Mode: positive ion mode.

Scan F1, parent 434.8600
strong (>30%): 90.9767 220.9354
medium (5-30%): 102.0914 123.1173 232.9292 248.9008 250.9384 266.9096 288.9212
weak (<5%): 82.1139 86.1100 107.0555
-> Likely inorganic or metal-containing ion. Eluted at 468 s.

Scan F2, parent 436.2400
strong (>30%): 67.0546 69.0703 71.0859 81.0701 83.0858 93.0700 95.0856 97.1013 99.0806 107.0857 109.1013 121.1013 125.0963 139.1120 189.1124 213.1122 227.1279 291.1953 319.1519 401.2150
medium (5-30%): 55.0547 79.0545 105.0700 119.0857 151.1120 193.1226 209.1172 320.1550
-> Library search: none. No confident formula. By mass alone: 151.1120 C10H15O+, 139.1120 C9H15O+, 125.0963 C8H13O+, 121.1013 C9H13+, 119.0857 C9H11+, 109.1013 C8H13+, 107.0857 C8H11+, 105.0700 C8H9+, 99.0806 C6H11O+, 97.1013 C7H13+, 95.0856 C7H11+, 93.0700 C7H9+, 83.0858 C6H11+, 81.0701 C6H9+, 79.0545 C6H7+, 71.0859 C5H11+, 69.0703 C5H9+, 67.0546 C5H7+, 55.0547 C4H7+. Eluted at 175 s.

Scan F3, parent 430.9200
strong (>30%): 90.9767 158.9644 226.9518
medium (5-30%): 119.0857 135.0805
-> Likely inorganic or metal-containing ion. Eluted at 322 s.

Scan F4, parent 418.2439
strong (>30%): 57.0704 [C4H9+] 71.0859 [C5H11+] 89.0599 [C4H9O2+] 133.0861 [C6H13O3+] 141.0184 [C6H5O4+] 159.0291 [C6H7O5+] 169.0134 [C7H5O5+] 187.0240 [C7H7O6+] 215.0189 [C8H7O7+] 271.0814
medium (5-30%): 69.0703 [C5H9+] 73.0286 [C3H5O2+] 80.0546 81.0701 [C6H9+] 83.0856 [C6H11+] 85.1014 [C6H13+] 87.0442 [C4H7O2+] 93.0698 [C7H9+] 95.0856 [C7H11+] 102.0676 109.0651 [C7H9O+] 111.0807 [C7H11O+] 123.0080 127.1119 [C8H15O+] 177.1125 [C8H17O4+] 243.0869 [C11H15O6+] 279.1959 [C17H27O3+] 299.1481 [C15H23O6+]
-> Likely formula C20H32O8 ([M+NH4]+, ion C20H36NO8+). Eluted at 261 s.

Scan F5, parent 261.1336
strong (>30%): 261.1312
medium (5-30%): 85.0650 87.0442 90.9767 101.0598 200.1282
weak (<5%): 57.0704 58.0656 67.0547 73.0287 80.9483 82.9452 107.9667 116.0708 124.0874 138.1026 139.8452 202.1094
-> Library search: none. No confident formula. By mass alone: 138.1026 C7H12N3+, 116.0708 C5H10NO2+, 101.0598 C5H9O2+, 87.0442 C4H7O2+, 85.0650 C5H9O+, 73.0287 C3H5O2+, 58.0656 C3H8N+. Eluted at 461 s.

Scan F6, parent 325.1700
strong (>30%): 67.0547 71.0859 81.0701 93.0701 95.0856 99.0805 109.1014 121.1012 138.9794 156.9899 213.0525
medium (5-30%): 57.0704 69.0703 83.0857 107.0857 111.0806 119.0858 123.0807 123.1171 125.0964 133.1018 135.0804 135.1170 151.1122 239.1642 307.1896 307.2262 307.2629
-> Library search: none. No confident formula. By mass alone: 151.1122 C10H15O+, 135.1170 C10H15+, 133.1018 C10H13+, 125.0964 C8H13O+, 123.1171 C9H15+, 121.1012 C9H13+, 119.0858 C9H11+, 111.0806 C7H11O+, 109.1014 C8H13+, 107.0857 C8H11+, 99.0805 C6H11O+, 95.0856 C7H11+, 93.0701 C7H9+, 83.0857 C6H11+, 81.0701 C6H9+, 71.0859 C5H11+, 69.0703 C5H9+, 67.0547 C5H7+, 57.0704 C4H9+. Eluted at 246 s.

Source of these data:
Organism or sample type: Homo sapiens
Acquired on: Q Exactive
Time: day 14
Method: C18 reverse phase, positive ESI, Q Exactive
Material: oral cavity swab
Extract: ethanol-water (9:1)
